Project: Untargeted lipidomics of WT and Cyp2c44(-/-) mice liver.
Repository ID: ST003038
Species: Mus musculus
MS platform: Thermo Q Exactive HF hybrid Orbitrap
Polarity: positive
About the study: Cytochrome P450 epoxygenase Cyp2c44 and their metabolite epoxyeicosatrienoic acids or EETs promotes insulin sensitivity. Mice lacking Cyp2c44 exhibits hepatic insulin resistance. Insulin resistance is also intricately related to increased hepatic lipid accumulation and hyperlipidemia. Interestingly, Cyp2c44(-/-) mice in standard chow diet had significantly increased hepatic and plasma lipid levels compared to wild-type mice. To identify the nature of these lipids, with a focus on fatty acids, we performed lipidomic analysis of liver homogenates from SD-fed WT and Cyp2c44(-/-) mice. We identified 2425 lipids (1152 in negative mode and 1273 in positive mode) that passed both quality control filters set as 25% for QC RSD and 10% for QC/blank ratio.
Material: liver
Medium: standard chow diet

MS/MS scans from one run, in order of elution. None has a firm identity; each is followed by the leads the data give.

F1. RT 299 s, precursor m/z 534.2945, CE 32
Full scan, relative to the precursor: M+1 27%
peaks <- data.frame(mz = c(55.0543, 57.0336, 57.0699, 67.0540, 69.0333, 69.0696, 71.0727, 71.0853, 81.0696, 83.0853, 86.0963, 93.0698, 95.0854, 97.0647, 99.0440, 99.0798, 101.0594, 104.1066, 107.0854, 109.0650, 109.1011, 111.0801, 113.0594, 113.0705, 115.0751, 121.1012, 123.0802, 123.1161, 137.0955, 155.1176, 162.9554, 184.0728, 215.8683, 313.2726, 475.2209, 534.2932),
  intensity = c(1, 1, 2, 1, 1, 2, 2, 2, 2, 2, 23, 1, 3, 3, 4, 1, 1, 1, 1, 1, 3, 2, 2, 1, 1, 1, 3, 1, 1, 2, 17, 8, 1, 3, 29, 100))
Ion C24H50KNO7P+, likely [M+K]+ of C24H50NO7P; structure open. Class: Glycerophospholipids. A better scan would help confirm this. Confidence 0.92.
Peak assignments: 534.2932 C24H50KNO7P+ precursor; 475.2209 C21H41KO7P+ (C3H9N lost); 313.2726 C19H37O3+; 162.9554 C2H5KO4P+; 113.0594 C6H9O2+; 111.0801 C7H11O+; 109.1011 C8H13+; 107.0854 C8H11+; 104.1066 C5H14NO+; 101.0594 C5H9O2+; 99.0440 C5H7O2+; 97.0647 C6H9O+; 95.0854 C7H11+; 93.0698 C7H9+; 86.0963 C5H12N+; 83.0853 C6H11+; 81.0696 C6H9+; 71.0853 C5H11+; 69.0696 C5H9+; 67.0540 C5H7+; 57.0699 C4H9+; 55.0543 C4H7+

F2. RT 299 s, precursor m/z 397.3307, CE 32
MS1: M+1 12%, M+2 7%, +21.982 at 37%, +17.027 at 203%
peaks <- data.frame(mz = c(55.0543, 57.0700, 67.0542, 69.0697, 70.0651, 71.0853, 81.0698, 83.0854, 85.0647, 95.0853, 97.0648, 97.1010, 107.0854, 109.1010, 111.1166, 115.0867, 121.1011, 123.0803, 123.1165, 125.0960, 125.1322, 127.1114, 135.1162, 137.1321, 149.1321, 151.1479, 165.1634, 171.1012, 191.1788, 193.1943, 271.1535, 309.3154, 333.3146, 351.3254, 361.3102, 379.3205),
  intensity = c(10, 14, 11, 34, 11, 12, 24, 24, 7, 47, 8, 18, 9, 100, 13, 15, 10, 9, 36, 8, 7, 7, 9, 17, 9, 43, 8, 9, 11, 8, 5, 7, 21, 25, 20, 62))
Precursor loses H2O to 379.3205, 2 H2O to 361.3102, CH2O2 to 351.3254, CH2O2 + H2O to 333.3146. Low-mass fragments fit 165.1634 C12H21+, 151.1479 C11H19+, 149.1321 C11H17+, 137.1321 C10H17+, 135.1162 C10H15+, 125.1322 C9H17+, 115.0867 C5H11N2O+, 111.1166 C8H15+, 109.1010 C8H13+, 107.0854 C8H11+, 97.1010 C7H13+, 95.0853 C7H11+, 83.0854 C6H11+, 81.0698 C6H9+, 71.0853 C5H11+, 70.0651 C4H8N+, 69.0697 C5H9+, 67.0542 C5H7+, 57.0700 C4H9+, 55.0543 C4H7+. No confident formula. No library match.

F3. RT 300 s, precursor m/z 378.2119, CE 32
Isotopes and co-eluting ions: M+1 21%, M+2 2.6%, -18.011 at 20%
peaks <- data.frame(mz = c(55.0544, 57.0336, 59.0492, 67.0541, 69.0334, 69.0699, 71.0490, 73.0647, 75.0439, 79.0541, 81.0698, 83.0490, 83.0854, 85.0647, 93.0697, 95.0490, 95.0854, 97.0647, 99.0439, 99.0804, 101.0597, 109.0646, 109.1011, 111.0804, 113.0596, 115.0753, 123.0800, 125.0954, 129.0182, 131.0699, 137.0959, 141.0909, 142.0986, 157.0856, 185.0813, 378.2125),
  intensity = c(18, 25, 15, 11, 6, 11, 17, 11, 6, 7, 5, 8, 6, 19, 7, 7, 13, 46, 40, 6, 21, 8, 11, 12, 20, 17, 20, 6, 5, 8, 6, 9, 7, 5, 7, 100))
Ion C17H32NO8+, likely [M+NH4]+ of C17H28O8; structure open. A better scan would help confirm this. Confidence 0.72.
Peak assignments: 378.2125 C17H32NO8+ precursor; 185.0813 C9H13O4+; 157.0856 C8H13O3+; 141.0909 C8H13O2+; 137.0959 C9H13O+; 131.0699 C6H11O3+; 129.0182 C5H5O4+; 125.0954 C8H13O+; 115.0753 C6H11O2+; 113.0596 C6H9O2+; 111.0804 C7H11O+; 109.1011 C8H13+; 109.0646 C7H9O+; 101.0597 C5H9O2+; 99.0804 C6H11O+; 99.0439 C5H7O2+; 97.0647 C6H9O+; 95.0854 C7H11+; 95.0490 C6H7O+; 93.0697 C7H9+; 85.0647 C5H9O+; 83.0854 C6H11+; 83.0490 C5H7O+; 81.0698 C6H9+; 79.0541 C6H7+; 75.0439 C3H7O2+; 73.0647 C4H9O+; 71.0490 C4H7O+; 69.0699 C5H9+; 69.0334 C4H5O+; 67.0541 C5H7+; 59.0492 C3H7O+; 57.0336 C3H5O+; 55.0544 C4H7+
Chance of each structure for C17H28O8 [M+NH4]+: C(OCC(COCC1CO1)(COCC1CO1)COCC1CO1)C1CO1 (0.16); other (0.84)

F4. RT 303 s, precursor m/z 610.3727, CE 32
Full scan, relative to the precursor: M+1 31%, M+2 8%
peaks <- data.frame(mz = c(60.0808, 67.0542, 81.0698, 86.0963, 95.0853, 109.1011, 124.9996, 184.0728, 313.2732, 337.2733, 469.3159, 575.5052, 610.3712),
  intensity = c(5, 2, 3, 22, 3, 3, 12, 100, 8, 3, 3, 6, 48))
A weak lead: PC 21:1;O2, C29H56NO10P, [M+H]+. Confidence 0.94.
Peak assignments: 610.3712 C29H57NO10P+ precursor; 313.2732 C19H37O3+; 184.0728 C5H15NO4P+; 124.9996 C2H6O4P+; 86.0963 C5H12N+; 60.0808 C3H10N+

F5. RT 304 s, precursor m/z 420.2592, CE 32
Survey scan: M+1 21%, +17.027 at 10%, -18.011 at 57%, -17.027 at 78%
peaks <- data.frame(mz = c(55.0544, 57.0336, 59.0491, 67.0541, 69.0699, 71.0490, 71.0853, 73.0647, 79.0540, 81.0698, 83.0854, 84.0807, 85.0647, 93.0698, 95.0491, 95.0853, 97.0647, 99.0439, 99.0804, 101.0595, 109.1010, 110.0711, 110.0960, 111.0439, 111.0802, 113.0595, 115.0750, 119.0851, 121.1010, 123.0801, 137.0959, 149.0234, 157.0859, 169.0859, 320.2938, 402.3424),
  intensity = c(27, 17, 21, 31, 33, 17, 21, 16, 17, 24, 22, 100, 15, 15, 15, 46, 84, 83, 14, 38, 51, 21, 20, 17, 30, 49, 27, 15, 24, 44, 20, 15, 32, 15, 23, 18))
Ion formula probably C20H38NO8+. Confidence 0.54.
Peak assignments: 169.0859 C9H13O3+; 157.0859 C8H13O3+; 149.0234 C8H5O3+; 137.0959 C9H13O+; 119.0851 C9H11+; 115.0750 C6H11O2+; 113.0595 C6H9O2+; 111.0802 C7H11O+; 111.0439 C6H7O2+; 109.1010 C8H13+; 101.0595 C5H9O2+; 99.0804 C6H11O+; 99.0439 C5H7O2+; 97.0647 C6H9O+; 95.0853 C7H11+; 95.0491 C6H7O+; 93.0698 C7H9+; 85.0647 C5H9O+; 83.0854 C6H11+; 81.0698 C6H9+; 79.0540 C6H7+; 73.0647 C4H9O+; 71.0853 C5H11+; 71.0490 C4H7O+; 69.0699 C5H9+; 67.0541 C5H7+; 59.0491 C3H7O+; 57.0336 C3H5O+; 55.0544 C4H7+

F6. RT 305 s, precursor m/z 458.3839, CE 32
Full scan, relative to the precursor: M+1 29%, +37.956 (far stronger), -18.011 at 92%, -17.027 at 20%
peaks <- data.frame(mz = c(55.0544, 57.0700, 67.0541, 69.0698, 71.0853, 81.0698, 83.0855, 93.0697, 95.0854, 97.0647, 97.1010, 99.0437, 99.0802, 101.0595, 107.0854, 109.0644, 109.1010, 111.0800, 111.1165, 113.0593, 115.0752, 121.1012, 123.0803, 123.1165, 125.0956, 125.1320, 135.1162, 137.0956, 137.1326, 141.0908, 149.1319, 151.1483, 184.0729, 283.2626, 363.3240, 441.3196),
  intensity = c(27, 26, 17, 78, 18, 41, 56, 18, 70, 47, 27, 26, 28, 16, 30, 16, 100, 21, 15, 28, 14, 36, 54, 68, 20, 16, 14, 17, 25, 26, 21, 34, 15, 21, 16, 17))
Ion C26H52NO5+, likely [M+NH4]+ of C26H48O5; structure open. Confidence 0.81.
Peak assignments: 363.3240 C24H43O2+ (C2H9NO3 lost); 283.2626 C18H35O2+; 184.0729 C9H12O4+•; 151.1483 C11H19+; 149.1319 C11H17+; 141.0908 C8H13O2+; 137.1326 C10H17+; 137.0956 C9H13O+; 135.1162 C10H15+; 125.1320 C9H17+; 125.0956 C8H13O+; 115.0752 C6H11O2+; 113.0593 C6H9O2+; 111.1165 C8H15+; 111.0800 C7H11O+; 109.1010 C8H13+; 109.0644 C7H9O+; 107.0854 C8H11+; 101.0595 C5H9O2+; 99.0802 C6H11O+; 99.0437 C5H7O2+; 97.1010 C7H13+; 97.0647 C6H9O+; 95.0854 C7H11+; 93.0697 C7H9+; 83.0855 C6H11+; 81.0698 C6H9+; 71.0853 C5H11+; 69.0698 C5H9+; 67.0541 C5H7+; 57.0700 C4H9+; 55.0544 C4H7+

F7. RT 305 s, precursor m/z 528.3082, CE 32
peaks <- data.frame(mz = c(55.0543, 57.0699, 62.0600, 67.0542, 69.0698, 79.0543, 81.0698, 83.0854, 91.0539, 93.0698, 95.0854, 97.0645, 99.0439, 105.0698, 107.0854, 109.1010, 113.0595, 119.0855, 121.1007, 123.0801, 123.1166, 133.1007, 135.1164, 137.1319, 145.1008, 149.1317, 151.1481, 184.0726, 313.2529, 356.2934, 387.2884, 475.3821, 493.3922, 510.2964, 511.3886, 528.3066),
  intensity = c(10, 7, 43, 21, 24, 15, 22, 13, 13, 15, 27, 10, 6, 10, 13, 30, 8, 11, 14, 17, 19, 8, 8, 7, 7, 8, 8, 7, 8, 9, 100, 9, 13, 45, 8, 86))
Ion formula probably C27H47NO7P+. Class: Glycerophospholipids. Confidence 0.74. The spectrum may be mixed.
Peak assignments: 528.3066 C27H47NO7P+ precursor; 510.2964 C27H45NO6P+ (H2O lost); 387.2884 C25H39O3+; 356.2934 C24H38NO+; 313.2529 C22H33O+; 184.0726 C5H15NO4P+; 151.1481 C11H19+; 149.1317 C11H17+; 145.1008 C11H13+; 137.1319 C10H17+; 135.1164 C10H15+; 133.1007 C10H13+; 119.0855 C9H11+; 113.0595 C6H9O2+; 109.1010 C8H13+; 107.0854 C8H11+; 105.0698 C8H9+; 99.0439 C5H7O2+; 97.0645 C6H9O+; 95.0854 C7H11+; 93.0698 C7H9+; 91.0539 C7H7+; 83.0854 C6H11+; 81.0698 C6H9+; 79.0543 C6H7+; 69.0698 C5H9+; 67.0542 C5H7+; 62.0600 C2H8NO+; 57.0699 C4H9+; 55.0543 C4H7+

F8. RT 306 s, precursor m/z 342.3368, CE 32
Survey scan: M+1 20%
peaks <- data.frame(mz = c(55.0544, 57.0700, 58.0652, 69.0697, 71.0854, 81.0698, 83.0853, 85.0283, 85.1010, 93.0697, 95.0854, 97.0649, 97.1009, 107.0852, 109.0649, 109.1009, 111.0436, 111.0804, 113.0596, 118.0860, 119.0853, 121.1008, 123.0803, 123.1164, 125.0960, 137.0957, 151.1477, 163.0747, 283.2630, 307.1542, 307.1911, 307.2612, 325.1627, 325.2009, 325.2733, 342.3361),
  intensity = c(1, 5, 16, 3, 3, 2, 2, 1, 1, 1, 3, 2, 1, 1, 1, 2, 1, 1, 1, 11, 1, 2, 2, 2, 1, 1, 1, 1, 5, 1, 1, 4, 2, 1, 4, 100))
Ion C21H44NO2+, likely [M]+ of C21H44NO2; structure open. Confidence 0.76.
Peak assignments: 342.3361 C21H44NO2+ precursor; 283.2630 C18H35O2+ (C3H9N lost); 151.1477 C11H19+; 137.0957 C9H13O+; 125.0960 C8H13O+; 119.0853 C9H11+; 118.0860 C5H12NO2+; 113.0596 C6H9O2+; 111.0804 C7H11O+; 109.1009 C8H13+; 109.0649 C7H9O+; 107.0852 C8H11+; 97.1009 C7H13+; 97.0649 C6H9O+; 95.0854 C7H11+; 93.0697 C7H9+; 85.1010 C6H13+; 85.0283 C4H5O2+; 83.0853 C6H11+; 81.0698 C6H9+; 71.0854 C5H11+; 69.0697 C5H9+; 58.0652 C3H8N+; 57.0700 C4H9+; 55.0544 C4H7+

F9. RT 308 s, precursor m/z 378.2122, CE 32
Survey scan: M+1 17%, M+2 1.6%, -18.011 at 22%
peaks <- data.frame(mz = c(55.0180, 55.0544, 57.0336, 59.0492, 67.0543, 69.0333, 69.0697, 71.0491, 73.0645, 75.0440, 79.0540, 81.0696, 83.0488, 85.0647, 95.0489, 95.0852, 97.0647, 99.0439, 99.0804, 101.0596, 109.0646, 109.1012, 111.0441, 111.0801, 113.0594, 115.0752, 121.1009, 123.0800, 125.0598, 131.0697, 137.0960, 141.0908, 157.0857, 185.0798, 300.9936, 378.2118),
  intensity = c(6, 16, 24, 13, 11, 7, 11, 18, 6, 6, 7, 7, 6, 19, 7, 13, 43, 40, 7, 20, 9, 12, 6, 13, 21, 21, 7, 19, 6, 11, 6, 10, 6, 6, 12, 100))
Ion C17H32NO8+, likely [M+NH4]+ of C17H28O8; structure open. Confidence 0.76.
Peak assignments: 378.2118 C17H32NO8+ precursor; 185.0798 C9H13O4+; 157.0857 C8H13O3+; 141.0908 C8H13O2+; 137.0960 C9H13O+; 131.0697 C6H11O3+; 125.0598 C7H9O2+; 115.0752 C6H11O2+; 113.0594 C6H9O2+; 111.0801 C7H11O+; 111.0441 C6H7O2+; 109.1012 C8H13+; 109.0646 C7H9O+; 101.0596 C5H9O2+; 99.0804 C6H11O+; 99.0439 C5H7O2+; 97.0647 C6H9O+; 95.0852 C7H11+; 95.0489 C6H7O+; 85.0647 C5H9O+; 83.0488 C5H7O+; 81.0696 C6H9+; 79.0540 C6H7+; 75.0440 C3H7O2+; 73.0645 C4H9O+; 71.0491 C4H7O+; 69.0697 C5H9+; 69.0333 C4H5O+; 67.0543 C5H7+; 59.0492 C3H7O+; 57.0336 C3H5O+; 55.0544 C4H7+; 55.0180 C3H3O+
Chance of each structure for C17H28O8 [M+NH4]+: C(OCC(COCC1CO1)(COCC1CO1)COCC1CO1)C1CO1 (0.11); other (0.89)

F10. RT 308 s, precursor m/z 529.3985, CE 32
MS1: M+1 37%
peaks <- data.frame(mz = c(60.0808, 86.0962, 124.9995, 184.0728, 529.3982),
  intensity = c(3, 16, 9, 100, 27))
Candidate ion formulas, none certain: C25H58N2O7P+ (score 0.53, explains 100%). If C25H58N2O7P+: fragment formulas: 184.0728 C5H15NO4P+, 124.9995 C2H6O4P+, 86.0962 C5H12N+. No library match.

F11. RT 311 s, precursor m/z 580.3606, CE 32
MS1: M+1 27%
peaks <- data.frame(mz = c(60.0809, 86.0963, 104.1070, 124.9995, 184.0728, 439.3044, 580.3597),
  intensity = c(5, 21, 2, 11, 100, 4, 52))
Ion C28H55NO9P+, likely [M+H]+ of C28H54NO9P; structure open. Class: Glycerophospholipids. Confidence 0.79.
Peak assignments: 580.3597 C28H55NO9P+ precursor; 184.0728 C5H15NO4P+; 124.9995 C2H6O4P+; 86.0963 C5H12N+; 60.0809 C3H10N+

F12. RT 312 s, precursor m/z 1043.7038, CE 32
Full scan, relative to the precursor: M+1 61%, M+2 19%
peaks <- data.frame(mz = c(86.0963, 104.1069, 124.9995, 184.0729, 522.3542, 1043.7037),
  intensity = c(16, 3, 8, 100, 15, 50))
Probably LPC 18:1, C26H52NO7P, as [2M+H]+. This ion alone may not settle the call. Confidence 0.81.
Peak assignments: 1043.7037 C52H105N2O14P2+ precursor; 184.0729 C5H15NO4P+; 124.9995 C2H6O4P+; 86.0963 C5H12N+

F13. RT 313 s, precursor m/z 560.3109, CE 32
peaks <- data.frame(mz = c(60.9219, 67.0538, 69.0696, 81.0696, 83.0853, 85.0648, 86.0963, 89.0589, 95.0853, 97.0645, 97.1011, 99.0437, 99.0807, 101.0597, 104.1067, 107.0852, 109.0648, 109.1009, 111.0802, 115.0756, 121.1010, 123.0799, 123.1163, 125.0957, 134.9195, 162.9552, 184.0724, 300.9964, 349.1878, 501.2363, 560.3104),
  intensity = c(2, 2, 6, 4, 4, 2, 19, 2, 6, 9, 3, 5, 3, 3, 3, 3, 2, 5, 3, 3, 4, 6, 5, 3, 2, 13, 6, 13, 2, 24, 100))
Probably LPC 18:1, C26H52NO7P, as [M+K]+. This ion alone may not settle the call. Confidence 0.71.
Peak assignments: 560.3104 C26H52KNO7P+ precursor; 501.2363 C23H43KO7P+ (C3H9N lost); 349.1878 C15H35KO4P+; 162.9552 C2H5KO4P+; 125.0957 C8H13O+; 115.0756 C6H11O2+; 111.0802 C7H11O+; 109.1009 C8H13+; 109.0648 C7H9O+; 107.0852 C8H11+; 104.1067 C5H14NO+; 101.0597 C5H9O2+; 99.0807 C6H11O+; 99.0437 C5H7O2+; 97.1011 C7H13+; 97.0645 C6H9O+; 95.0853 C7H11+; 86.0963 C5H12N+; 85.0648 C5H9O+; 83.0853 C6H11+; 81.0696 C6H9+; 69.0696 C5H9+; 67.0538 C5H7+

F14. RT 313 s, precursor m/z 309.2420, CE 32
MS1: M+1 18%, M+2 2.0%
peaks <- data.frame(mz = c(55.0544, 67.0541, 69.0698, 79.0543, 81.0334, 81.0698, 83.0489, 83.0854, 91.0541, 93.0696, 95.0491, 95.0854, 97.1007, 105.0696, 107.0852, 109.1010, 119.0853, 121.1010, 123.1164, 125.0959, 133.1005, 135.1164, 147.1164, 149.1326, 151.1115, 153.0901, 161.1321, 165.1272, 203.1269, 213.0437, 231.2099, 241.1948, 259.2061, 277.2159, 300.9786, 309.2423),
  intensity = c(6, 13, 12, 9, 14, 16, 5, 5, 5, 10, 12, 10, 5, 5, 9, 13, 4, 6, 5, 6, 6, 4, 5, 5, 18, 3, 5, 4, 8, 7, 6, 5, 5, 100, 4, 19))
A weak lead: FA 18:3;O methyl ester, C19H32O3, [M+H]+. Confidence 0.62.
Peak assignments: 309.2423 C19H33O3+ precursor; 277.2159 C18H29O2+ (CH4O lost); 259.2061 C18H27O+ (CH6O2 lost); 241.1948 C18H25+ (CH8O3 lost); 231.2099 C17H27+ (C2H6O3 lost); 161.1321 C12H17+; 151.1115 C10H15O+; 149.1326 C11H17+; 147.1164 C11H15+; 135.1164 C10H15+; 133.1005 C10H13+; 125.0959 C8H13O+; 119.0853 C9H11+; 109.1010 C8H13+; 107.0852 C8H11+; 105.0696 C8H9+; 97.1007 C7H13+; 95.0854 C7H11+; 95.0491 C6H7O+; 93.0696 C7H9+; 91.0541 C7H7+; 83.0854 C6H11+; 83.0489 C5H7O+; 81.0698 C6H9+; 81.0334 C5H5O+; 79.0543 C6H7+; 69.0698 C5H9+; 67.0541 C5H7+; 55.0544 C4H7+

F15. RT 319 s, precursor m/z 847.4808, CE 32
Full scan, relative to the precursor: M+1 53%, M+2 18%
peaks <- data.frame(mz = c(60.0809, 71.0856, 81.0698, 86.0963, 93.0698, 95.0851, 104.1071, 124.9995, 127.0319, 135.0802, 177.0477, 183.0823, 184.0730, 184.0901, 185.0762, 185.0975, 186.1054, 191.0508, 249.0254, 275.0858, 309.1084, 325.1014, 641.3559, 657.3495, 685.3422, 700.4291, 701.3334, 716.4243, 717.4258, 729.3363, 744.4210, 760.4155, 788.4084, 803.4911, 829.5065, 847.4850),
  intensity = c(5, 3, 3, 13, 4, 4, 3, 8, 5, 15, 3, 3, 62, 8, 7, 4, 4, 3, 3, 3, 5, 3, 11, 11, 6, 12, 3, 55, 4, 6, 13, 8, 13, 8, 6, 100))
Precursor loses CO2 to 803.4911, C3H9N to 788.4084. Low-mass fragments fit 104.1071 C5H14NO+, 95.0851 C7H11+, 93.0698 C7H9+, 86.0963 C5H12N+, 81.0698 C6H9+, 60.0809 C3H10N+. No confident formula. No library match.

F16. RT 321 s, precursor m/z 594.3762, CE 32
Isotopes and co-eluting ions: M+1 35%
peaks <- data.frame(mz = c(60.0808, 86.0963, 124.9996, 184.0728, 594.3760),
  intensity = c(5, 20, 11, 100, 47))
Probably PC 21:1;O, C29H57NO9P, as [M]+. Confidence 0.85.
Peak assignments: 594.3760 C29H57NO9P+ precursor; 184.0728 C5H15NO4P+; 124.9996 C2H6O4P+; 86.0963 C5H12N+; 60.0808 C3H10N+
